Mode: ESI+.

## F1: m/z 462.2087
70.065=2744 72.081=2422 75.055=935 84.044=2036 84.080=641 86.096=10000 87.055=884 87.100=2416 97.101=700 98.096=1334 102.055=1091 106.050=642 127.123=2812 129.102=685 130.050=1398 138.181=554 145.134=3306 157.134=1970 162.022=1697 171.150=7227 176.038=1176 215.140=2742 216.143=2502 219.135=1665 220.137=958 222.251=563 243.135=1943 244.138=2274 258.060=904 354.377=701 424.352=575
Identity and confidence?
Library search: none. No formula scored well. Fragments with one fitting formula: 171.150 C9H19N2O+, 157.134 C8H17N2O+, 145.134 C7H17N2O+, 130.050 C5H8NO3+, 129.102 C6H13N2O+, 127.123 C7H15N2+, 106.050 C3H8NO3+, 102.055 C4H8NO2+, 98.096 C6H12N+, 97.101 C7H13+, 87.055 C3H7N2O+, 86.096 C5H12N+, 84.080 C5H10N+, 84.044 C4H6NO+, 75.055 C2H7N2O+, 72.081 C4H10N+, 70.065 C4H8N+. Elutes at 187 s.

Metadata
Species: Amycolatopsis japonicum
Instrument: Orbitrap ID-X
Preparation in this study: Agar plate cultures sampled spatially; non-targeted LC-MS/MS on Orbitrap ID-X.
Run details: setting: agar plate
Project: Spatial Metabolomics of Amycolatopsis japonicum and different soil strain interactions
